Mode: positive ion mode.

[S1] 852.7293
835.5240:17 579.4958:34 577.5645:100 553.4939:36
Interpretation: Tentative composition C51H98NO8+. This scan alone may not settle the call. Retention 66.9 min.

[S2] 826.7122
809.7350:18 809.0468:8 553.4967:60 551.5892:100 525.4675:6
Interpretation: Composition C49H96NO8+; not identified further. This scan alone may not settle the call. Retention 66.9 min.

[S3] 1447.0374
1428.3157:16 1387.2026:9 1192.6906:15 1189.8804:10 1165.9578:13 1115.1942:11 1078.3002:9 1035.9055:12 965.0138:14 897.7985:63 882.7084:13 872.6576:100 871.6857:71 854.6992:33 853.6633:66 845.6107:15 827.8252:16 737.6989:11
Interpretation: Tentative composition C79H150NO17P2+. Some main peaks are unassigned, so the spectrum may be mixed. Retention 66.9 min.

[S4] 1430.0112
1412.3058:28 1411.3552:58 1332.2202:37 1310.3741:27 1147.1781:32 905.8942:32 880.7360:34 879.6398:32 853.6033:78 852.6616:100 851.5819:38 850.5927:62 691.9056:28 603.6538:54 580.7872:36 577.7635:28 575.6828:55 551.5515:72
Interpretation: Tentative composition C79H147O17P2+. This ion alone may not settle the call. Some main peaks are unassigned, so the spectrum may be mixed. Retention 67.0 min.

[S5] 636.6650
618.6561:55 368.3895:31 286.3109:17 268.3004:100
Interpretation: Tentatively N-[(2S,3R)-3-hydroxyoctadecan-2-yl]tetracosanamide, CCCCCCCCCCCCCCCCCCCCCCCC(=O)NC(C)C(O)CCCCCCCCCCCCCCC or a related isomer (C42H85NO2, [M+H]+). Retention 67.0 min.
Candidates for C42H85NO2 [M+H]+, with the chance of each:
  N-[(2S,3R)-3-hydroxyoctadecan-2-yl]tetracosanamide, CCCCCCCCCCCCCCCCCCCCCCCC(=O)NC(C)C(O)CCCCCCCCCCCCCCC, p=53%
  N-(1-hydroxyoctadecan-2-yl)tetracosanamide, CCCCCCCCCCCCCCCCCCCCCCCC(=O)NC(CO)CCCCCCCCCCCCCCCC, p=5%
  something else, p=42%

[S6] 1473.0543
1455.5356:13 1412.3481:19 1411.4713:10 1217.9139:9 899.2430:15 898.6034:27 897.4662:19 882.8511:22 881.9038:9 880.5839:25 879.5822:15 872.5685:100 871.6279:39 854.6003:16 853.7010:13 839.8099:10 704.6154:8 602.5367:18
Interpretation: Tentative composition C81H152NO17P2+. Some main peaks are unassigned, so the spectrum may be mixed. Retention 67.0 min.

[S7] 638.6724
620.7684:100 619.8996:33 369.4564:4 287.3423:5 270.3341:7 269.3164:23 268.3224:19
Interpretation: Tentative composition C42H86NO2+. What was isolated is the M+2 isotope of that ion. Retention 67.0 min.

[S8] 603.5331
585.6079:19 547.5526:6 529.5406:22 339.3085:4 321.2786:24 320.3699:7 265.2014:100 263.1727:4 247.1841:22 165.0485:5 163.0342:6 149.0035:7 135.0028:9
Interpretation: Composition C39H71O4+; not identified further. This scan alone may not settle the call. Retention 67.1 min.

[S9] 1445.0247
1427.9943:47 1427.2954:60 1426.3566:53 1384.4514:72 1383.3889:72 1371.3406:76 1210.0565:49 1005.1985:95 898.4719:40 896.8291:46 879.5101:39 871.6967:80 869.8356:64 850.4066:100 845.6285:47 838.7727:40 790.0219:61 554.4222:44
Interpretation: Tentative composition C77H149NNaO17P2+. This ion alone may not settle the call. Some main peaks are unassigned, so the spectrum may be mixed. Retention 67.1 min.

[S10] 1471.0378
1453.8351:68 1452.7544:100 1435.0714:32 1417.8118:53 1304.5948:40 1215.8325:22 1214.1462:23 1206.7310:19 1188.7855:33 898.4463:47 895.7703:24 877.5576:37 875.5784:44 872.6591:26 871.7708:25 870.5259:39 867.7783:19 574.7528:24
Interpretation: Tentative composition C81H150NO17P2+. Some main peaks are unassigned, so the spectrum may be mixed. Retention 67.2 min.

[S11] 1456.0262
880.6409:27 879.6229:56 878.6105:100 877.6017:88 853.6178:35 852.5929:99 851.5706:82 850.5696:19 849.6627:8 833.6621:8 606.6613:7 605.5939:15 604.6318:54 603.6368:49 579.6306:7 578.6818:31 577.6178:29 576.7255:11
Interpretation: Tentative composition C81H149O17P2+. This ion alone may not settle the call. Some main peaks are unassigned, so the spectrum may be mixed. Retention 67.2 min.

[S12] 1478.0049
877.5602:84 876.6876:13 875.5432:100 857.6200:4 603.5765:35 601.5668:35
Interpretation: Tentative composition C81H148NaO17P2+. This scan alone may not settle the call. Some main peaks are unassigned, so the spectrum may be mixed. Retention 67.2 min.

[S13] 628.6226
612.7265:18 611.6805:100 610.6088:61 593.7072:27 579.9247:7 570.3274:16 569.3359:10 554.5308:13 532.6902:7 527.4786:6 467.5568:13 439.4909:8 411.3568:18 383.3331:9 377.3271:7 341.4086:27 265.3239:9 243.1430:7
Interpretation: Tentative composition C39H82NO4+. This scan alone may not settle the call. Retention 67.3 min.

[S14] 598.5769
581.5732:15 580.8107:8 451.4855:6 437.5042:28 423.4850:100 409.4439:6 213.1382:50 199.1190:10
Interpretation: Tentative composition C37H76NO4+. This scan alone may not settle the call. Some main peaks are unassigned, so the spectrum may be mixed. Retention 67.4 min.

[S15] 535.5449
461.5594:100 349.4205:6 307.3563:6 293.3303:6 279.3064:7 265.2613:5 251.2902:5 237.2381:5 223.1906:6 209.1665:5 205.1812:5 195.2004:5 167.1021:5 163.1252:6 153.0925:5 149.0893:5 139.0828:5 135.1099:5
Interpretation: Likely inorganic or metal-containing ion. This scan alone may not settle the call. Retention 67.4 min.

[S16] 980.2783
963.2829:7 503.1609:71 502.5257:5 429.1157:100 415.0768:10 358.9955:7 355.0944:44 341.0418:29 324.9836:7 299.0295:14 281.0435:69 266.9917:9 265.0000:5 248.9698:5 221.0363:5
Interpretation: Likely siloxane background ion. This scan alone may not settle the call. Retention 67.4 min.

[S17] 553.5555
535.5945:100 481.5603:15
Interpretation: Likely inorganic or metal-containing ion. This scan alone may not settle the call. Retention 67.4 min.

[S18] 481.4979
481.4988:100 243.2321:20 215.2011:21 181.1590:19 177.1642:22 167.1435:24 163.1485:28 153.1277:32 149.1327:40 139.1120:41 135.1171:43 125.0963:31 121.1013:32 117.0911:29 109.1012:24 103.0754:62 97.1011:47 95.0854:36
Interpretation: Tentative composition C32H65O2+. Likely class: Fatty Acyls. Retention 67.4 min.

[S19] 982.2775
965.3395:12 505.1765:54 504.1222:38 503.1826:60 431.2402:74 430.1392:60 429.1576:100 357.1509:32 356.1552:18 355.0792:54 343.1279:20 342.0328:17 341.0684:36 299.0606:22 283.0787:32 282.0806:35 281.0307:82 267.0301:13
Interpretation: Likely siloxane background ion. This scan alone may not settle the call. Retention 67.4 min.

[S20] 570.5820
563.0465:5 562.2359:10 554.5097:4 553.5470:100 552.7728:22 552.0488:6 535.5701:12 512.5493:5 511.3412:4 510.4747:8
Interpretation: Tentative composition C36H76NO3+. This scan alone may not settle the call. Retention 67.5 min.

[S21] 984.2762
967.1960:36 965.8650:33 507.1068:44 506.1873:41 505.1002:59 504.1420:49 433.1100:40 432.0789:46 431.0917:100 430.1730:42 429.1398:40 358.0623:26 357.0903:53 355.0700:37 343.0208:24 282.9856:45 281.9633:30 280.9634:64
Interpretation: Likely siloxane background ion. This scan alone may not settle the call. Retention 67.5 min.

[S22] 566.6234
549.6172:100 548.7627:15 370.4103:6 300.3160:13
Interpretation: Tentative composition C38H80NO+. Retention 67.6 min.

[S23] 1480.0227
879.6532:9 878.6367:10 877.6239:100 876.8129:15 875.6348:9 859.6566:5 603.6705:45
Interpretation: Tentative composition C81H150NaO17P2+. This scan alone may not settle the call. Some main peaks are unassigned, so the spectrum may be mixed. Retention 67.6 min.

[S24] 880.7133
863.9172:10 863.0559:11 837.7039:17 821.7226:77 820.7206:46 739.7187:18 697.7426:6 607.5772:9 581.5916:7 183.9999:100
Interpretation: Tentative composition C50H100NNaO7P+. This ion alone may not settle the call. Retention 67.6 min.

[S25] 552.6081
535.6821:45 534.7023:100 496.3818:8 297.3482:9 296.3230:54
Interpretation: Likely inorganic or metal-containing ion. This scan alone may not settle the call. Retention 67.7 min.

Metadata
Organism: Homo sapiens
Instrument: LTQ Orbitrap Velos
Treatment: icMERS-CoV infection
Method: lipidomics, positive mode
Material: Calu-3 2B4 cells
Time: 3 hours
Study: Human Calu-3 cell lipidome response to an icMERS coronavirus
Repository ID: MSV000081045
